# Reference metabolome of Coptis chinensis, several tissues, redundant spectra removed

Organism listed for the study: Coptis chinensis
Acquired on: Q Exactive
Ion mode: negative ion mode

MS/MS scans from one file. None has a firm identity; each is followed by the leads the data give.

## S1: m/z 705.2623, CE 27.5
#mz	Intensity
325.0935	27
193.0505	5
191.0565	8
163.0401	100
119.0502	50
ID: Candidate ion formulas, none certain: C31H45O18- (score 0.81, explains 97%). Assuming C31H45O18-: assigned ions: 325.0935 C15H17O8-, 193.0505 C10H9O4-, 191.0565 C7H11O6-, 163.0401 C9H7O3-, 119.0502 C8H7O-.

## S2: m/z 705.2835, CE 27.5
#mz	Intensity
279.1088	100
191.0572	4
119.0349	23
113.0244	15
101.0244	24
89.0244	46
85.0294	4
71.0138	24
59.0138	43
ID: Low-mass fragments fit 113.0244 C5H5O3-, 101.0244 C4H5O3-, 89.0244 C3H5O3-, 71.0138 C3H3O2-, 59.0138 C2H3O2-. Commonly read as 89.0244 (lactate), though other structures fit. Candidate ion formulas, none certain: C29H45N4O16- (score 0.34, explains 100%).

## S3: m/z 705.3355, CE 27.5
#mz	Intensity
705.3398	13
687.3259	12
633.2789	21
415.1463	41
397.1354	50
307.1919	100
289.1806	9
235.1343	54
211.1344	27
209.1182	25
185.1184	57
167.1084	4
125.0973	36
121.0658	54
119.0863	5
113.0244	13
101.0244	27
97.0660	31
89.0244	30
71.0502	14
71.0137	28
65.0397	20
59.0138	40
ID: Precursor loses H2O to 687.3259. Candidate ion formulas, none certain: C33H53O16- (score 0.69, explains 100%). Assuming C33H53O16-: peaks explained: 687.3259 C33H51O15-, 633.2789 C29H45O15-, 415.1463 C15H27O13-, 397.1354 C15H25O12-, 307.1919 C18H27O4-, 289.1806 C18H25O3-, 235.1343 C14H19O3-, 211.1344 C12H19O3-, 209.1182 C12H17O3-, 185.1184 C10H17O3-, 167.1084 C10H15O2-, 125.0973 C8H13O-, 121.0658 C8H9O-, 119.0863 C9H11-, 113.0244 C5H5O3-, 101.0244 C4H5O3-, 97.0660 C6H9O-, 89.0244 C3H5O3-, 71.0502 C4H7O-, 71.0137 C3H3O2-, 65.0397 C5H5-, 59.0138 C2H3O2-.

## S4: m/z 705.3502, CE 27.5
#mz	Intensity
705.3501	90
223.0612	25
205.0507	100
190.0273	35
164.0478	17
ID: C37H53O13-; most likely C37H54O13 as [M-H]-. No structure assigned. Likely class: Prenol lipids. (p = 0.72).
Peak formulas, by exact mass: 164.0478 = C9H8O3-•; 190.0273 = C10H6O4-•; 205.0507 = C11H9O4-; 223.0612 = C11H11O5-; 705.3501 = C37H53O13- (precursor)

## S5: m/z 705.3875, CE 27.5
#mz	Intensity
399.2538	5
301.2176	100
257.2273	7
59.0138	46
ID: Low-mass fragments fit 59.0138 C2H3O2-. Candidate ion formulas, none certain: C38H57O12- (score 0.27, explains 95%); C37H58N2O9P- (score 0.08, explains 100%).

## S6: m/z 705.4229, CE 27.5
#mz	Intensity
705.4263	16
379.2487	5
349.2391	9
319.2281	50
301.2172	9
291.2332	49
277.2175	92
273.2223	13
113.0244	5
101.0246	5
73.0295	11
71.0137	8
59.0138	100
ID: Candidate ion formulas, none certain: C39H61O11- (score 0.81, explains 96%); C40H57N4O7- (score 0.09, explains 98%). Top candidate: [M-H]- of C39H62O11. Assuming C39H61O11-: main product ions: 379.2487 C22H35O5-, 349.2391 C21H33O4-, 319.2281 C20H31O3-, 301.2172 C20H29O2-, 291.2332 C19H31O2-, 277.2175 C18H29O2-, 273.2223 C19H29O-, 113.0244 C5H5O3-, 101.0246 C4H5O3-, 73.0295 C3H5O2-, 71.0137 C3H3O2-, 59.0138 C2H3O2-.

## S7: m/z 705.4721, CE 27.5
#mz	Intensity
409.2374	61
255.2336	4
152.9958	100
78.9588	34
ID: Likely the lipid PA 34:1;O2 (C37H71O10P, [M-H]-). (p = 0.72).
Peak formulas, by exact mass: 78.9588 = O3P-; 152.9958 = C3H6O5P-; 255.2336 = C16H31O2-; 409.2374 = C19H38O7P-

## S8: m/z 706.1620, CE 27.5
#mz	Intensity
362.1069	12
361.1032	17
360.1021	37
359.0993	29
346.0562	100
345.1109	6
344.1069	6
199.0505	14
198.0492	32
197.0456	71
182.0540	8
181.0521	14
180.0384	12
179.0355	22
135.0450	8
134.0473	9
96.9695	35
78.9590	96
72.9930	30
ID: Low-mass fragments fit 134.0473 C5H4N5-, 72.9930 C2HO3-.

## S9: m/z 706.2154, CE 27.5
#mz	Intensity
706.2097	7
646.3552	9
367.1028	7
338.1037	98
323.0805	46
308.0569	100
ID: Candidate ion formulas, none certain: C36H36NO14- (score 0.26, explains 83%).

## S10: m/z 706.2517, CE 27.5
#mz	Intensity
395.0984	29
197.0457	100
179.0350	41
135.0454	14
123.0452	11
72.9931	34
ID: Low-mass fragments fit 123.0452 C7H7O2-, 72.9931 C2HO3-. Candidate ion formulas, none certain: C37H40NO13- (score 0.33, explains 100%).

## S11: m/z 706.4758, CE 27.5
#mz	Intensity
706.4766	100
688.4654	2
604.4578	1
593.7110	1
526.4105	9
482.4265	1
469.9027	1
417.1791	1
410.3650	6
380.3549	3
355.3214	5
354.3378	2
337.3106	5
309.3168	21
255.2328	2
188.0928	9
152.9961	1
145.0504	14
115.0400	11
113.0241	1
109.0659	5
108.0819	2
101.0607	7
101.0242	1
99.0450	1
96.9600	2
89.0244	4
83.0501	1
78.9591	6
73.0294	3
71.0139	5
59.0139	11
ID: A weak lead: HexCer 29:1;O4, C35H67NO10, [M+HCOO]-. (p = 0.58).
Peak formulas, by exact mass: 59.0139 = C2H3O2-; 71.0139 = C3H3O2-; 73.0294 = C3H5O2-; 83.0501 = C5H7O-; 89.0244 = C3H5O3-; 99.0450 = C5H7O2-; 101.0242 = C4H5O3-; 101.0607 = C5H9O2-; 108.0819 = C7H10N-; 109.0659 = C7H9O-; 113.0241 = C5H5O3-; 115.0400 = C5H7O3-; 145.0504 = C6H9O4-; 188.0928 = C8H14NO4-; 255.2328 = C16H31O2-; 309.3168 = C21H41O-; 337.3106 = C22H41O2-; 354.3378 = C22H44NO2-; 355.3214 = C22H43O3-; 380.3549 = C24H46NO2-; 410.3650 = C25H48NO3-; 526.4105 = C30H56NO6-; 688.4654 = C36H66NO11- loss of H2O; 706.4766 = C36H68NO12- (precursor)

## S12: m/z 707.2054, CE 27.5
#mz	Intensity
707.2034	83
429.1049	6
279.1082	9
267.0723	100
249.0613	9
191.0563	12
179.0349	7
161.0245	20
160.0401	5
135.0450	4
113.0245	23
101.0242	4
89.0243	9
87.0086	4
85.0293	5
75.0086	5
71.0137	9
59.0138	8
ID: Best ion formula, uncertain: C29H39O20-. (p = 0.52).
Peak formulas, by exact mass: 59.0138 = C2H3O2-; 71.0137 = C3H3O2-; 75.0086 = C2H3O3-; 85.0293 = C4H5O2-; 87.0086 = C3H3O3-; 89.0243 = C3H5O3-; 101.0242 = C4H5O3-; 113.0245 = C5H5O3-; 135.0450 = C8H7O2-; 161.0245 = C9H5O3-; 179.0349 = C9H7O4-; 191.0563 = C7H11O6-; 249.0613 = C9H13O8-; 267.0723 = C9H15O9-; 279.1082 = C11H19O8-; 429.1049 = C18H21O12-; 707.2034 = C29H39O20- (precursor)

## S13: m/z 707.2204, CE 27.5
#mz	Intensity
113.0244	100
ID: C33H39O17-; most likely C33H40O17 as [M-H]-. No structure assigned. (p = 0.72).
Peak formulas, by exact mass: 113.0244 = C5H5O3-

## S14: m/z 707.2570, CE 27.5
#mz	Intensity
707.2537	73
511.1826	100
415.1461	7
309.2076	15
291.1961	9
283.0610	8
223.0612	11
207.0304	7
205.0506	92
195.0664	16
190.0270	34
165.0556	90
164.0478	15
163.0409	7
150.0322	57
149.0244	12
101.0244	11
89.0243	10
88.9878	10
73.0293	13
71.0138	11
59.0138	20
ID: Best ion formula, uncertain: C34H43O16-. (p = 0.62).
Peak formulas, by exact mass: 59.0138 = C2H3O2-; 71.0138 = C3H3O2-; 73.0293 = C3H5O2-; 88.9878 = C2HO4-; 89.0243 = C3H5O3-; 101.0244 = C4H5O3-; 149.0244 = C8H5O3-; 150.0322 = C8H6O3-•; 163.0409 = C9H7O3-; 164.0478 = C9H8O3-•; 165.0556 = C9H9O3-; 190.0270 = C10H6O4-•; 195.0664 = C10H11O4-; 205.0506 = C11H9O4-; 207.0304 = C10H7O5-; 223.0612 = C11H11O5-; 283.0610 = C16H11O5-; 291.1961 = C18H27O3-; 309.2076 = C18H29O4-; 415.1461 = C15H27O13-; 511.1826 = C24H31O12-; 707.2537 = C34H43O16- (precursor)

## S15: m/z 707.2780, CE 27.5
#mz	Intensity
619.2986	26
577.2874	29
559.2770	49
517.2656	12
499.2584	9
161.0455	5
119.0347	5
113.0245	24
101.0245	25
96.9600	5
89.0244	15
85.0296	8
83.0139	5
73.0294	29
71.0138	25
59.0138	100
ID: Best ion formula, uncertain: C31H47O18-. (p = 0.81).
Peak formulas, by exact mass: 59.0138 = C2H3O2-; 71.0138 = C3H3O2-; 73.0294 = C3H5O2-; 83.0139 = C4H3O2-; 85.0296 = C4H5O2-; 89.0244 = C3H5O3-; 101.0245 = C4H5O3-; 113.0245 = C5H5O3-; 119.0347 = C4H7O4-; 161.0455 = C6H9O5-; 517.2656 = C25H41O11-; 559.2770 = C27H43O12-; 577.2874 = C27H45O13-; 619.2986 = C29H47O14- loss of C2O4

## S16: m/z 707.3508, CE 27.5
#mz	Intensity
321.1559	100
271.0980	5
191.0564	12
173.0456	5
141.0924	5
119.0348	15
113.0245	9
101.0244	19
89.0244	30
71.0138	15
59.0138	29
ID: Candidate ion formulas, none certain: C33H55O16- (score 0.76, explains 94%). Assuming C33H55O16-: main product ions: 321.1559 C14H25O8-, 271.0980 C16H15O4-, 191.0564 C7H11O6-, 173.0456 C7H9O5-, 141.0924 C8H13O2-, 119.0348 C4H7O4-, 113.0245 C5H5O3-, 101.0244 C4H5O3-, 89.0244 C3H5O3-, 71.0138 C3H3O2-, 59.0138 C2H3O2-.
